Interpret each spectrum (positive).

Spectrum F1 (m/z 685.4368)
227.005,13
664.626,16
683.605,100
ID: The ion is C42H63NaO4P+. This ion alone may not settle the call. tR 11.8 min.

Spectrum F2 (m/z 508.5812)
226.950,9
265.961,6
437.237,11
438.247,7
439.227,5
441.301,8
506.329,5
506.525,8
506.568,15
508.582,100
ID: Best ion formula, uncertain: C35H74N+. tR 11.9 min.

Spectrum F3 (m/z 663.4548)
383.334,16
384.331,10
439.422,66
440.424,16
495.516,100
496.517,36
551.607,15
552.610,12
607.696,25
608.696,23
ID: The ion is C42H64O4P+. This scan alone may not settle the call. Much of the strong signal is not assigned to this ion. tR 11.8 min.

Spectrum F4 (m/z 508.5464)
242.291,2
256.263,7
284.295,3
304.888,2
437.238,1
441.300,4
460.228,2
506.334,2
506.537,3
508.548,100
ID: Best ion formula, uncertain: C34H70NO+. This scan alone may not settle the call. tR 12.2 min.

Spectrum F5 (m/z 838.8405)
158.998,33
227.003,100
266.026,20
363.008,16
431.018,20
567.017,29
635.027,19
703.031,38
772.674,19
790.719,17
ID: Likely salt cluster ion: C12H8O20F6Na11+. This scan alone may not settle the call. tR 12.0 min.

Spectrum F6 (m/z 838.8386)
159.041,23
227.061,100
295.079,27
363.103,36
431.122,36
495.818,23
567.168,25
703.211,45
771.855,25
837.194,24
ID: Likely salt cluster ion: C12H8O20F6Na11+. This scan alone may not settle the call. tR 12.0 min.

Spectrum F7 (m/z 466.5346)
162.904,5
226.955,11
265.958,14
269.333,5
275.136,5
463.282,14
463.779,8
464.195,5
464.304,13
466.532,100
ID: Best ion formula, uncertain: C32H68N+. This scan alone may not settle the call. tR 12.1 min.

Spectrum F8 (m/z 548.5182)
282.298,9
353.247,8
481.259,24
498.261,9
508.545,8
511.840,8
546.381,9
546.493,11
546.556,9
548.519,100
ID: Best ion formula, uncertain: C34H71KNO+. This ion alone may not settle the call. tR 12.2 min.

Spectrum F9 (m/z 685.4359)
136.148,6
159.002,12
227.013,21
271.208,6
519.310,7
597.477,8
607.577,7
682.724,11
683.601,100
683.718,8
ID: Best ion formula, uncertain: C42H63NaO4P+. This ion alone may not settle the call. tR 12.0 min.

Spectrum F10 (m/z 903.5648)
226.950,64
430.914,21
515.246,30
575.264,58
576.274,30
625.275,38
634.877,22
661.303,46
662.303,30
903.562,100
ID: C55H75N4O7+; most likely C55H74N4O7 as [M+H]+. No structure assigned. Likely class: Tetrapyrroles and derivatives. This scan alone may not settle the call. tR 12.2 min.
Structure candidates for C55H74N4O7 [M+H]+, most likely first: C=Cc1c(C)c2cc3nc(c4c5nc(cc6[nH]c(cc1[nH]2)c(C)c6CC)C(C)=C5C(=O)OC4(O)C(=O)OC)C(CCC(=O)OCC=C(C)CCCC(C)CCCC(C)CCCC(C)C)C3C: 9%; CCC1=C(C)C2=NC1=CC1=C(C)C3=C(O)C(O)(C(=O)OC)C(=C4NC(=CC5=NC(=C2)C(C(C)=O)=C5C)C(C)C4CCC(=O)OCC=C(C)CCCC(C)CCCC(C)CCCC(C)C)C3=N1: 3%; none of these: 88%
Annotated peaks: m/z 903.562 precursor; m/z 662.303 C41H44NO7+; m/z 661.303 C39H41N4O6+; m/z 575.264 C35H35N4O4+

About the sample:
Source: Cyanobacteria
Mass spectrometer: maXis
Preparation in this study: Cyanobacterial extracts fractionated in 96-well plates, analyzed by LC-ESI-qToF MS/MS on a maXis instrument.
This injection: method: LC-ESI-qToF MS/MS, maXis
Data set: Cyanobacteria
Repository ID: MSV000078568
